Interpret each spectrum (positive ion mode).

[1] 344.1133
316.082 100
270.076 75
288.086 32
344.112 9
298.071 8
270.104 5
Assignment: Best ion formula, uncertain: C18H18NO6+. Retention 7.0 min.
Peak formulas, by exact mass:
  270.076 C15H12NO4+ (C3H6O2 lost)
  288.086 C15H14NO5+ (C3H4O lost)
  298.071 C16H12NO5+ (C2H6O lost)
  316.082 C16H14NO6+ (C2H4 lost)
  344.112 C18H18NO6+ precursor

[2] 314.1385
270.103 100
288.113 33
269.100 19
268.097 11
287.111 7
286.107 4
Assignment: Ion formula C18H20NO4+; adduct and structure open. Much of the strong signal is not assigned to this ion. Retention 10.0 min.

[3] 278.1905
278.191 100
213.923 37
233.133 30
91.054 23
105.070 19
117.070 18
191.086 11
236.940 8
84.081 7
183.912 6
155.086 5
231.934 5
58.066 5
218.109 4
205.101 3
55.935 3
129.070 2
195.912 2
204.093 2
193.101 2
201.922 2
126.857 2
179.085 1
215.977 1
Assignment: Ion formula C20H24N+; adduct and structure open. Class: Dibenzocycloheptenes. Retention 7.9 min.
Peak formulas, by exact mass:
  58.066 C3H8N+
  84.081 C5H10N+
  91.054 C7H7+
  105.070 C8H9+
  117.070 C9H9+
  129.070 C10H9+
  155.086 C12H11+
  179.085 C14H11+ (C6H13N lost)
  191.086 C15H11+ (C5H13N lost)
  193.101 C15H13+ (C5H11N lost)
  205.101 C16H13+ (C4H11N lost)
  218.109 C17H14+•
  233.133 C18H17+ (C2H7N lost)
  278.191 C20H24N+ precursor

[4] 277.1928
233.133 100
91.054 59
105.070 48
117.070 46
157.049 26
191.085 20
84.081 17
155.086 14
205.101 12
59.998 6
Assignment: Reads as calcium adduct ion (CaC15H29N2+). Retention 6.9 min.

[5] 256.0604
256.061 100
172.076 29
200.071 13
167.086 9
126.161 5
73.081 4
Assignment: Best ion formula, uncertain: C14H10NO4+. Retention 8.6 min.
Peak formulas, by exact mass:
  172.076 C11H10NO+ (C3O3 lost)
  200.071 C12H10NO2+ (C2O2 lost)
  256.061 C14H10NO4+ precursor

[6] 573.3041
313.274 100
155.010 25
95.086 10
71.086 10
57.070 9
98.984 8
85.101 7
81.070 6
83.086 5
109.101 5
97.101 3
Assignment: Probably LPI 16:0, C25H49O12P, as [M+H]+. Retention 10.6 min.
Peak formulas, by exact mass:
  57.070 C4H9+
  71.086 C5H11+
  81.070 C6H9+
  83.086 C6H11+
  85.101 C6H13+
  95.086 C7H11+
  98.984 H4O4P+
  109.101 C8H13+
  155.010 C3H8O5P+
  313.274 C19H37O3+

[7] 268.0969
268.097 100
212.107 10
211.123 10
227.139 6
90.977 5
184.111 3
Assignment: Best ion formula, uncertain: C16H14NO3+. Retention 10.6 min.

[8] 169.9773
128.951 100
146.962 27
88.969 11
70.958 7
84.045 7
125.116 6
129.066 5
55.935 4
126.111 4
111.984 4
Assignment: Reads as inorganic or metal-containing ion. Retention 8.6 min.

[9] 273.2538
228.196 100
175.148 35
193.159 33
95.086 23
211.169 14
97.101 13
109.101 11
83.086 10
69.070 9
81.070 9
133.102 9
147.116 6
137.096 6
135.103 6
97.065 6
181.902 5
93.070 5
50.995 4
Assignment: Neutral losses: C2H7N to 228.196. Tentative formulas, best first: C15H33N2O2+ 0.52. The first would be C15H32N2O2 as [M+H]+. Under C15H33N2O2+: assigned ions: 228.196 C13H26NO2+, 147.116 C11H15+, 137.096 C9H13O+, 133.102 C10H13+, 109.101 C8H13+, 97.101 C7H13+, 97.065 C6H9O+, 95.086 C7H11+, 93.070 C7H9+, 83.086 C6H11+, 81.070 C6H9+, 69.070 C5H9+. Retention 8.7 min.

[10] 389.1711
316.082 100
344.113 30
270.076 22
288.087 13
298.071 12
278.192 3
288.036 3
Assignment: Best ion formula, uncertain: C20H25N2O6+. Retention 7.0 min.
Peak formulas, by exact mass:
  270.076 C15H12NO4+
  288.087 C15H14NO5+
  316.082 C16H14NO6+ (C4H11N lost)
  344.113 C18H18NO6+ (C2H7N lost)

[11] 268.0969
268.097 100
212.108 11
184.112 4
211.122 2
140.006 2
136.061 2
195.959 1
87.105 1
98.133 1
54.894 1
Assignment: Best ion formula, uncertain: C16H14NO3+. Retention 9.1 min.
Peak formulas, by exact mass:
  184.112 C13H14N+ (C3O3 lost)
  212.108 C14H14NO+ (C2O2 lost)
  268.097 C16H14NO3+ precursor
Candidates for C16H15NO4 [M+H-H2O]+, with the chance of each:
  0.30 Coumarin 343, O=C(O)c1cc2cc3c4c(c2oc1=O)CCCN4CCC3
  0.70 something else

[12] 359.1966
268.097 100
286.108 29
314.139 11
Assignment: Best ion formula, uncertain: C20H27N2O4+. Much of the strong signal is not assigned to this ion. Retention 10.1 min.

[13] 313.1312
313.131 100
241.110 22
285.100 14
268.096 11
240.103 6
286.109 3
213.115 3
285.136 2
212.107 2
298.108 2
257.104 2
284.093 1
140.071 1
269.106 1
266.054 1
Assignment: Neutral losses: CO to 285.136, C2H4 to 285.100. Retention 10.1 min.

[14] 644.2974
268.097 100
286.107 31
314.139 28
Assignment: Likely Coumarin 314, CCOC(=O)c1cc2cc3c4c(c2oc1=O)CCCN4CCC3 (C18H19NO4, [2M+NH4]+). This ion alone may not settle the call. Retention 10.0 min.
Peak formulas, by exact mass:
  268.097 C16H14NO3+ (piece *C(=O)c1cc2cc3c4c(c2oc1=O)CCCN4CCC3)
  286.107 C16H16NO4+ (piece *OC(=O)c1cc2cc3c4c(c2oc1=O)CCCN4CCC3)
  314.139 C18H20NO4+

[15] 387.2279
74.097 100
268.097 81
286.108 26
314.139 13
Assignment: C22H31N2O4+; most likely C22H30N2O4 as [M+H]+. No structure assigned. Retention 10.0 min.
Peak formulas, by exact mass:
  74.097 C4H12N+
  286.108 C16H16NO4+
  314.139 C18H20NO4+ (C4H11N lost)

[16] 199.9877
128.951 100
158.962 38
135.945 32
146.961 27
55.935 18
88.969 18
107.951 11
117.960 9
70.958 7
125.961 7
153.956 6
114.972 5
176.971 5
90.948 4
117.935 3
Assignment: Reads as inorganic or metal-containing ion. Retention 6.7 min.

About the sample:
Mass spectrometer: Q Exactive
Study design: Three Paenibacillus species were grown in spent coffee grounds and sampled over an 8-day incubation. Uninoculated coffee grounds and culture medium blanks serve as controls to see how each bacterium changes the coffee metabolome.
Method: C18 positive mode Q Exactive
Run type: pooled QC
Study: Paenibacillus in spent coffee grounds
Tags: Paenibacillus, Coffee, Food
